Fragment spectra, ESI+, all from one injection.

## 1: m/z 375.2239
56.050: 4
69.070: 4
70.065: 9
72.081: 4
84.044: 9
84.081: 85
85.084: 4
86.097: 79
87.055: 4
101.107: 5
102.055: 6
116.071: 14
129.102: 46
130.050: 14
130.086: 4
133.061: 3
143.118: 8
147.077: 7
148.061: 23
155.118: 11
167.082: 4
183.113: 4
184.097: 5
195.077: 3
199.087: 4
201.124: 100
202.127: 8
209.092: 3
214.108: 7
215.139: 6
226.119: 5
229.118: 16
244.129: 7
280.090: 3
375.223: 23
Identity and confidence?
Tentatively Lys-Ile-Asp, CCC(C)C(NC(=O)C(N)CCCCN)C(=O)NC(CC(=O)O)C(=O)O or a related isomer (C16H30N4O6, [M+H]+). Confidence 0.52. RT 34 s.
Fragment ions: m/z 70.065 C4H8N+ | m/z 72.081 C4H10N+ | m/z 84.044 C4H6NO+ | m/z 84.081 C5H10N+ | m/z 86.097 C5H12N+ | m/z 101.107 C5H13N2+ | m/z 102.055 C4H8NO2+ | m/z 116.071 C5H10NO2+ | m/z 129.102 C6H13N2O+ | m/z 130.050 C5H8NO3+ | m/z 143.118 C7H15N2O+ | m/z 147.077 C5H11N2O3+ | m/z 148.061 C5H10NO4+ | m/z 155.118 C8H15N2O+ | m/z 183.113 C9H15N2O2+ | m/z 184.097 C9H14NO3+ | m/z 201.124 C9H17N2O3+ | m/z 214.108 C10H16NO4+ | m/z 215.139 C10H19N2O3+ | m/z 226.119 C10H16N3O3+ | m/z 229.118 C10H17N2O4+ | m/z 244.129 C10H18N3O4+ | m/z 375.223 C16H31N4O6+ (precursor)

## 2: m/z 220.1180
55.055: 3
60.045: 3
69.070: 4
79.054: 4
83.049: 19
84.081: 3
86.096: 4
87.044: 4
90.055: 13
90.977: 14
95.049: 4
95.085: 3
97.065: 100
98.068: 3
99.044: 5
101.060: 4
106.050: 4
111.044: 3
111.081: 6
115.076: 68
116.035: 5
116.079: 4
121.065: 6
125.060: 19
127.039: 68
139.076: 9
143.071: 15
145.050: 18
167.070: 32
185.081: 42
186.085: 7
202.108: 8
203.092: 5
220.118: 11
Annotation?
Likely formula C9H14O5 ([M+NH4]+, ion C9H18NO5+). Confidence 0.90. RT 39 s.
Fragment ions: m/z 83.049 C5H7O+ | m/z 95.049 C6H7O+ | m/z 97.065 C6H9O+ | m/z 99.044 C5H7O2+ | m/z 101.060 C5H9O2+ | m/z 111.081 C7H11O+ | m/z 115.076 C6H11O2+ | m/z 121.065 C8H9O+ (loss of CH9NO4) | m/z 125.060 C7H9O2+ (loss of C2H9NO3) | m/z 127.039 C6H7O3+ (loss of C3H11NO2) | m/z 139.076 C8H11O2+ (loss of CH7NO3) | m/z 143.071 C7H11O3+ (loss of C2H7NO2) | m/z 145.050 C6H9O4+ (loss of C3H9NO) | m/z 167.070 C9H11O3+ (loss of 2 H2O + NH3) | m/z 185.081 C9H13O4+ (loss of H2O + NH3) | m/z 202.108 C9H16NO4+ (loss of H2O) | m/z 203.092 C9H15O5+ (loss of NH3) | m/z 220.118 C9H18NO5+ (precursor)

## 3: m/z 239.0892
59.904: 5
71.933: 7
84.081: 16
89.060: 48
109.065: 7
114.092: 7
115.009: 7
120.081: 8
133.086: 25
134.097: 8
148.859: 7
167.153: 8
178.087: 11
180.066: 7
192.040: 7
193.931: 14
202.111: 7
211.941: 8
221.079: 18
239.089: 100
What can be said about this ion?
Precursor loses H2O to 221.079. Fragments with one fitting formula: 134.097 C9H12N+, 133.086 C6H13O3+, 120.081 C8H10N+, 109.065 C7H9O+, 89.060 C4H9O2+, 84.081 C5H10N+. Possible markers: 133.086 (polyethylene glycol unit), 120.081 (phenylalanine immonium), 89.060 (polyethylene glycol unit). Formula: undetermined. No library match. RT 39 s.

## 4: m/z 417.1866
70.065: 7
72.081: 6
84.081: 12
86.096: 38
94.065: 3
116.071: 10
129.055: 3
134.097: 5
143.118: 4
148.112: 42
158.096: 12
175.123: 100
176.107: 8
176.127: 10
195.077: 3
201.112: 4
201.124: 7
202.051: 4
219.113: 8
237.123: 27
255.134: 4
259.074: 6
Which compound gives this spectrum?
Precursor loses C6H12O6 to 237.123. Tentative formulas, best first: C18H29N2O9+, score 0.53. Assuming C18H29N2O9+: assigned ions: 255.134 C12H19N2O4+, 237.123 C12H17N2O3+, 219.113 C12H15N2O2+, 201.124 C9H17N2O3+, 176.107 C11H14NO+, 175.123 C11H15N2+, 158.096 C11H12N+, 148.112 C10H14N+, 143.118 C7H15N2O+, 134.097 C9H12N+, 116.071 C5H10NO2+, 86.096 C5H12N+, 84.081 C5H10N+, 72.081 C4H10N+, 70.065 C4H8N+. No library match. RT 36 s.

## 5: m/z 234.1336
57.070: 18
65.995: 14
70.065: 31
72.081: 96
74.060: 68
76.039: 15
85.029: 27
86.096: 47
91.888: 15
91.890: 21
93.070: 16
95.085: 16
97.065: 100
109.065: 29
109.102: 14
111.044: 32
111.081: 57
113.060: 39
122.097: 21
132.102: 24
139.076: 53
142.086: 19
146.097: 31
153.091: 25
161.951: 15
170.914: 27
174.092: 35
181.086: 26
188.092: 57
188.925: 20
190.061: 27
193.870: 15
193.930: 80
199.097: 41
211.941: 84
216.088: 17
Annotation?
Best ion formula, uncertain: C10H20NO5+. Confidence 0.82. RT 39 s.
Fragment ions: m/z 57.070 C4H9+ | m/z 70.065 C4H8N+ | m/z 72.081 C4H10N+ | m/z 74.060 C3H8NO+ | m/z 76.039 C2H6NO2+ | m/z 85.029 C4H5O2+ | m/z 86.096 C5H12N+ | m/z 93.070 C7H9+ | m/z 95.085 C7H11+ | m/z 97.065 C6H9O+ | m/z 109.065 C7H9O+ | m/z 109.102 C8H13+ | m/z 111.044 C6H7O2+ | m/z 111.081 C7H11O+ | m/z 113.060 C6H9O2+ | m/z 122.097 C8H12N+ | m/z 132.102 C6H14NO2+ | m/z 139.076 C8H11O2+ (loss of C2H9NO3) | m/z 142.086 C7H12NO2+ (loss of C3H8O3) | m/z 153.091 C9H13O2+ (loss of CH7NO3) | m/z 181.086 C10H13O3+ (loss of 2 H2O + NH3) | m/z 188.092 C8H14NO4+ (loss of C2H6O) | m/z 199.097 C10H15O4+ (loss of H2O + NH3)

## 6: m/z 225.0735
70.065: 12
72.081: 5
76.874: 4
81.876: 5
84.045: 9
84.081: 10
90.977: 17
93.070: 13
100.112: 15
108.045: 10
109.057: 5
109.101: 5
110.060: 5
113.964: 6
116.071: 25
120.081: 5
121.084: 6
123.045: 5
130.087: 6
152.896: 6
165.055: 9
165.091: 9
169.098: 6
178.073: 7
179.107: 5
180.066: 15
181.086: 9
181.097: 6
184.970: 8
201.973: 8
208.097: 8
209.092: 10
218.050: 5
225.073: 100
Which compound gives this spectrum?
Fragments with one fitting formula: 120.081 C8H10N+, 116.071 C5H10NO2+, 108.045 C6H6NO+, 93.070 C7H9+, 84.045 C4H6NO+, 72.081 C4H10N+, 70.065 C4H8N+. Possible markers: 120.081 (phenylalanine immonium), 84.045 (glutamate or glutamine fragment), 70.065 (proline immonium). Formula: undetermined. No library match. RT 38 s.

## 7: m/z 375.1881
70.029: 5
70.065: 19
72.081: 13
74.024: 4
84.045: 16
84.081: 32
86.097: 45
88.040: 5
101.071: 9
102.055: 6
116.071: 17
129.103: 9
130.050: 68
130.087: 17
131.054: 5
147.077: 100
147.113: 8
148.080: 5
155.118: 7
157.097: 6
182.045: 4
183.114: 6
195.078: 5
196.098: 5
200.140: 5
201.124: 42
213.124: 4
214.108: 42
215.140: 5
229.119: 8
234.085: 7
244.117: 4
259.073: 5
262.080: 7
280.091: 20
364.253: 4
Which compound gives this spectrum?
Tentatively Leu-Asp-Gln, CC(C)CC(N)C(=O)NC(CC(=O)O)C(=O)NC(CCC(N)=O)C(=O)O or a related isomer (C15H26N4O7, [M+H]+). Confidence 0.50. RT 31 s.
Fragment ions: m/z 70.029 C3H4NO+ | m/z 70.065 C4H8N+ | m/z 72.081 C4H10N+ | m/z 84.045 C4H6NO+ | m/z 84.081 C5H10N+ | m/z 86.097 C5H12N+ | m/z 88.040 C3H6NO2+ | m/z 101.071 C4H9N2O+ | m/z 102.055 C4H8NO2+ | m/z 116.071 C5H10NO2+ | m/z 129.103 C6H13N2O+ | m/z 130.050 C5H8NO3+ | m/z 130.087 C6H12NO2+ | m/z 147.077 C5H11N2O3+ | m/z 147.113 C6H15N2O2+ | m/z 155.118 C8H15N2O+ | m/z 157.097 C7H13N2O2+ | m/z 183.114 C9H15N2O2+ | m/z 195.078 C9H11N2O3+ | m/z 196.098 C10H14NO3+ | m/z 200.140 C9H18N3O2+ | m/z 201.124 C9H17N2O3+ | m/z 214.108 C10H16NO4+ | m/z 215.140 C10H19N2O3+ | m/z 229.119 C10H17N2O4+

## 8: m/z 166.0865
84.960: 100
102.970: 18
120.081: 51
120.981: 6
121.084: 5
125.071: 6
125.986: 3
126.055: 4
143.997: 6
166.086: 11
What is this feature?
Composition C9H12NO2+; not identified further. Much of the strong signal is not assigned to this ion. RT 40 s.

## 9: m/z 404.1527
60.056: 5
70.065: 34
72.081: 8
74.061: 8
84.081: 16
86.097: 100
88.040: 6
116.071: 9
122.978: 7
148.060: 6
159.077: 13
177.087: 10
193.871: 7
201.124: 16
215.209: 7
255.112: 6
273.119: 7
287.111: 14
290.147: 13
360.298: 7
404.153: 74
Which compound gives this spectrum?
Tentatively CC(C)(COC1OC(CO)C(O)C(O)C1O)C(O)C(=O)NCCC(=O)O or a related isomer (C15H27NO10, [M+Na]+). Another ion of the same compound would help confirm this. Confidence 0.56. RT 39 s.
Fragment ions: m/z 70.065 C4H8N+ | m/z 72.081 C4H10N+ | m/z 74.061 C3H8NO+ | m/z 84.081 C5H10N+ | m/z 86.097 C5H12N+ | m/z 88.040 C3H6NO2+ | m/z 116.071 C5H10NO2+ | m/z 148.060 C5H10NO4+ | m/z 273.119 C9H21O9+ | m/z 287.111 C11H20NaO7+ | m/z 404.153 C15H27NNaO10+ (precursor)

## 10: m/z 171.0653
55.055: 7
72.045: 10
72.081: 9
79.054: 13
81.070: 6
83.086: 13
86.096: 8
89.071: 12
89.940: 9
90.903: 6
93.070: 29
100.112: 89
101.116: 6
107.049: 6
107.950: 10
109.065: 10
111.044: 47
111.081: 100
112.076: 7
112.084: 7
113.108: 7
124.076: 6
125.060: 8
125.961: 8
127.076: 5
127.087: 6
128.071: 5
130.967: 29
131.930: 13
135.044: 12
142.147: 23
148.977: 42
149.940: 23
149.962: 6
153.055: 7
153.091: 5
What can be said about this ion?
Likely formula C8H10O4 ([M+H]+, ion C8H11O4+). Much of the strong signal is not assigned to this ion. RT 38 s.

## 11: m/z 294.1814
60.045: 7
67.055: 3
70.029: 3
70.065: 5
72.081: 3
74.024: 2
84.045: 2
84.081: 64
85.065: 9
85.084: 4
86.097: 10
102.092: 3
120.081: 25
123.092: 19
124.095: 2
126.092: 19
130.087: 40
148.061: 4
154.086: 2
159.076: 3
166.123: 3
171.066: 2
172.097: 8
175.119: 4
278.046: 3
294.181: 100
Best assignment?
Best ion formula, uncertain: C15H24N3O3+. Confidence 0.66. RT 32 s.
Candidates for C15H23N3O3 [M+H]+, with the chance of each: phenylalanyllysine, NCCCCC(NC(=O)C(N)Cc1ccccc1)C(=O)O, p=0.41 | not listed, p=0.59
Fragment ions: m/z 60.045 C2H6NO+ | m/z 67.055 C5H7+ | m/z 70.029 C3H4NO+ | m/z 70.065 C4H8N+ | m/z 72.081 C4H10N+ | m/z 84.081 C5H10N+ | m/z 85.065 C5H9O+ | m/z 86.097 C5H12N+ | m/z 102.092 C5H12NO+ | m/z 120.081 C8H10N+ | m/z 126.092 C7H12NO+ | m/z 130.087 C6H12NO2+ | m/z 159.076 C6H11N2O3+ | m/z 166.123 C10H16NO+ | m/z 172.097 C8H14NO3+ | m/z 294.181 C15H24N3O3+ (precursor)

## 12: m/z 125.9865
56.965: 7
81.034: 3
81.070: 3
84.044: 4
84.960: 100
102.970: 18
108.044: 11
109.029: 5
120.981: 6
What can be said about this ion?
Reads as calcium adduct ion (CaC3H4NO2+). Confidence 0.65. RT 36 s.

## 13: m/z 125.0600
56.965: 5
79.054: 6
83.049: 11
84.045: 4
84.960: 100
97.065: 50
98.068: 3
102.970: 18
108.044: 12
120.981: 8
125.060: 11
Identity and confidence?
Composition C7H9O2+; not identified further. Much of the strong signal is not assigned to this ion. RT 33 s.

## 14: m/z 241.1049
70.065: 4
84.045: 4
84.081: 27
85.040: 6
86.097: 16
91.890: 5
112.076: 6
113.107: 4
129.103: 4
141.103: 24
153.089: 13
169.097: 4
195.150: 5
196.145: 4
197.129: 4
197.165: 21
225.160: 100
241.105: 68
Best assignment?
Fragments with one fitting formula: 112.076 C6H10NO+, 86.097 C5H12N+, 85.040 C3H5N2O+, 84.081 C5H10N+. Possible markers: 86.097 (leucine or isoleucine immonium), 84.081 (lysine or pipecolate immonium). Formula: undetermined. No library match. RT 34 s.

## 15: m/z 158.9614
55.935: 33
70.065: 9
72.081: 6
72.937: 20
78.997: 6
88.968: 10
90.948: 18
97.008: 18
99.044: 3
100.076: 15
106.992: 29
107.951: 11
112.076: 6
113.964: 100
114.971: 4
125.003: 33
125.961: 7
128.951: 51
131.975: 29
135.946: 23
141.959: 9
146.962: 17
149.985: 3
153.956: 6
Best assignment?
Likely inorganic or metal-containing ion. Confidence 0.80. RT 35 s.

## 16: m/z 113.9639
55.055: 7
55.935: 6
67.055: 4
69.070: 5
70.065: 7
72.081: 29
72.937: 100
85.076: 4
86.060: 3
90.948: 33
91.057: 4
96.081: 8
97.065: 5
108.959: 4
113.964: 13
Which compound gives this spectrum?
Reads as iron adduct ion (FeC2H4NO+). This scan alone may not settle the call. Confidence 0.95. RT 40 s.

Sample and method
Organism: Mus musculus
Acquired on: Q Exactive
Sample: treatment: mono-colonized with Acinetobacter lwoffii; material: feces
Project: Mono-Colonized GF Reporter Mice
Accession: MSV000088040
